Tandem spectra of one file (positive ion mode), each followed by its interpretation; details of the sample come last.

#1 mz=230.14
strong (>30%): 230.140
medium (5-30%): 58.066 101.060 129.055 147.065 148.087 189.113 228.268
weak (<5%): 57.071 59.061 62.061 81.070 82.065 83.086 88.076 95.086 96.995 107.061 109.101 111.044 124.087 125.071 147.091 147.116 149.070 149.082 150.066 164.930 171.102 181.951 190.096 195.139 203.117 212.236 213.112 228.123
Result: Fragments with one fitting formula: 171.102 C9H15O3+, 129.055 C6H9O3+, 111.044 C6H7O2+, 101.060 C5H9O2+, 58.066 C3H8N+. Observed at 13.7 min.

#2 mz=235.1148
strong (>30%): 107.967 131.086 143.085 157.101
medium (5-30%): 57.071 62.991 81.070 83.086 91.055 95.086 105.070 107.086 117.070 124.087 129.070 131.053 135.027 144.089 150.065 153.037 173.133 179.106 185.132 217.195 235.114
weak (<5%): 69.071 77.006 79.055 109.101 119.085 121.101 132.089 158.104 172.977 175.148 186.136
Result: Fragments with one fitting formula: 173.133 C13H17+, 143.085 C11H11+, 131.086 C10H11+, 117.070 C9H9+, 81.070 C6H9+. Observed at 13.8 min.

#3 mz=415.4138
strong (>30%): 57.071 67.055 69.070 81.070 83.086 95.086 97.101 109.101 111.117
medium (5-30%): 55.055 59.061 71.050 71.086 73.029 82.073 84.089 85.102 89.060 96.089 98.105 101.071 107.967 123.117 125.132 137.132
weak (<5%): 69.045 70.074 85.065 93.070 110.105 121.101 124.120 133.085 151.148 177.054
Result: Fragments with one fitting formula: 97.101 C7H13+, 95.086 C7H11+, 83.086 C6H11+, 81.070 C6H9+, 69.070 C5H9+. Observed at 14.0 min.

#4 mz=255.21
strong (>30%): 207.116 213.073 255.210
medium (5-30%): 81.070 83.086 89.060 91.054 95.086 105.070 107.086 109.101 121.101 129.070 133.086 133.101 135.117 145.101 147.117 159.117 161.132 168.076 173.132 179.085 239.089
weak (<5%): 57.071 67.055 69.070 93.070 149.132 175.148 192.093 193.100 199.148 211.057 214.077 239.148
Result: Fragments with one fitting formula: 129.070 C10H9+, 109.101 C8H13+, 95.086 C7H11+, 91.054 C7H7+, 81.070 C6H9+. Observed at 14.0 min.

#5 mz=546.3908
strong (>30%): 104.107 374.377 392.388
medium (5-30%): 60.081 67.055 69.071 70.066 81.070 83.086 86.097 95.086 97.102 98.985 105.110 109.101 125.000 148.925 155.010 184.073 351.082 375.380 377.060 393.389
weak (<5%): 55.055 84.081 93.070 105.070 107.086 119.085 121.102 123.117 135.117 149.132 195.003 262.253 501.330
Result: Fragments with one fitting formula: 104.107 C5H14NO+, 95.086 C7H11+, 86.097 C5H12N+, 81.070 C6H9+, 69.071 C5H9+. Commonly read as 104.107 (choline), though other structures fit. Observed at 14.2 min.

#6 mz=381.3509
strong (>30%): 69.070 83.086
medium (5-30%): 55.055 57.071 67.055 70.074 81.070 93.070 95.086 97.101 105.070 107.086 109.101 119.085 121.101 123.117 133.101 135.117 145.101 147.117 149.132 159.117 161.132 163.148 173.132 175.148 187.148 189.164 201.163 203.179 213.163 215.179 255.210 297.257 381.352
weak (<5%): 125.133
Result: Fragments with one fitting formula: 109.101 C8H13+, 95.086 C7H11+, 83.086 C6H11+, 81.070 C6H9+, 69.070 C5H9+. Observed at 14.2 min.

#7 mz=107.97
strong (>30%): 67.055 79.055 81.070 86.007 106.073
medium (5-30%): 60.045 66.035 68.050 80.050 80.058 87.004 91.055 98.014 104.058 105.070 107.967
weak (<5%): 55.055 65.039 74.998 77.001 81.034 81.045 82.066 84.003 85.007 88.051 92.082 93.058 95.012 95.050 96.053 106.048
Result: Not annotated. Observed at 14.3 min.

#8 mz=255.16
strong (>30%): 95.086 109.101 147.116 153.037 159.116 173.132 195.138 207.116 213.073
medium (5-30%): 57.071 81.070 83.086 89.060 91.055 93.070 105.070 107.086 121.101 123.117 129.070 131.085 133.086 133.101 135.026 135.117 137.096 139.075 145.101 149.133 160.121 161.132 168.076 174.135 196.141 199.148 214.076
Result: Fragments with one fitting formula: 109.101 C8H13+, 95.086 C7H11+, 91.055 C7H7+, 89.060 C4H9O2+, 81.070 C6H9+. Commonly read as 91.055 (benzyl or tropylium), 89.060 (polyethylene glycol unit), though other structures fit. Observed at 14.6 min.

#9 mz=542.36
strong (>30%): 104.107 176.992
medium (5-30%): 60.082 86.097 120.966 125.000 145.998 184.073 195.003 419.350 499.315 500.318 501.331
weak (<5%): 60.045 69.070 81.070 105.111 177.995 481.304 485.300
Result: Fragments with one fitting formula: 104.107 C5H14NO+, 86.097 C5H12N+, 60.082 C3H10N+. Commonly read as 104.107 (choline), though other structures fit. Observed at 14.7 min.

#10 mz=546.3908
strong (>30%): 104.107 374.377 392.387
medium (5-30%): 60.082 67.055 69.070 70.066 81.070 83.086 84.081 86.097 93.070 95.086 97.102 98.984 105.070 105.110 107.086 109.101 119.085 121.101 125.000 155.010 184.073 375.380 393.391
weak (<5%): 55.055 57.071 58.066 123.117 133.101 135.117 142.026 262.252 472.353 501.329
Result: Fragments with one fitting formula: 104.107 C5H14NO+, 95.086 C7H11+, 86.097 C5H12N+, 81.070 C6H9+, 69.070 C5H9+. Commonly read as 104.107 (choline), though other structures fit. Observed at 14.7 min.

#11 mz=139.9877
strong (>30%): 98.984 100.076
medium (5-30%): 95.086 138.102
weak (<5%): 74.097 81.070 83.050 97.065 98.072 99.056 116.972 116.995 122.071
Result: Not annotated. Observed at 14.8 min.

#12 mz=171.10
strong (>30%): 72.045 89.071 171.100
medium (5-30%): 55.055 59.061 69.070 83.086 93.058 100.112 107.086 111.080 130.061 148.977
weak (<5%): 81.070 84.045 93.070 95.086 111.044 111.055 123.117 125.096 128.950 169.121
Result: Fragments with one fitting formula: 111.080 C7H11O+, 107.086 C8H11+, 83.086 C6H11+. Observed at 14.8 min.

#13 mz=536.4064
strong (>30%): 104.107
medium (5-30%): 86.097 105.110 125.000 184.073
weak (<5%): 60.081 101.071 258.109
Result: Fragments with one fitting formula: 104.107 C5H14NO+, 86.097 C5H12N+. Commonly read as 104.107 (choline), though other structures fit. Observed at 14.9 min.

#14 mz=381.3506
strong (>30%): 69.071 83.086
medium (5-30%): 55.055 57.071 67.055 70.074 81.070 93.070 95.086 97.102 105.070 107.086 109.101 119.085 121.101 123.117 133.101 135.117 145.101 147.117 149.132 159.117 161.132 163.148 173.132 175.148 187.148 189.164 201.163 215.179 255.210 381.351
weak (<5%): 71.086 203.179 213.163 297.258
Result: Fragments with one fitting formula: 147.117 C11H15+, 109.101 C8H13+, 95.086 C7H11+, 83.086 C6H11+, 69.071 C5H9+. Observed at 15.0 min.

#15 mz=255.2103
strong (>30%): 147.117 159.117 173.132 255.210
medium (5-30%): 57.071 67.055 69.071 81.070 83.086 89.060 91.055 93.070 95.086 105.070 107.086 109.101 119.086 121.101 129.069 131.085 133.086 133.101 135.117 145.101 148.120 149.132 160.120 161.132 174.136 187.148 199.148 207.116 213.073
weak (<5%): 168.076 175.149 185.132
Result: Fragments with one fitting formula: 173.132 C13H17+, 159.117 C12H15+, 145.101 C11H13+, 109.101 C8H13+, 95.086 C7H11+. Observed at 15.2 min.

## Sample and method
Organism: Nostoc punctiforme
MS platform: Q Exactive
Study design: Nostoc punctiforme wild type and a pks2 knockout mutant were grown on nitrogen-replete (BG11) and nitrogen-free (BG110) agar. Colonies and surrounding agar were extracted to compare metabolite profiles between mutant and wild type.
Preparation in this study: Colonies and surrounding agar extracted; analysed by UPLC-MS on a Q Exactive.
Sample metadata: genotype: pks2 knockout; medium: BG110 agar (no nitrogen); strain: ATCC 29133 (PCC 73102); extract: colony and surrounding agar
Data set: Nostoc punctiforme ATCC 29133
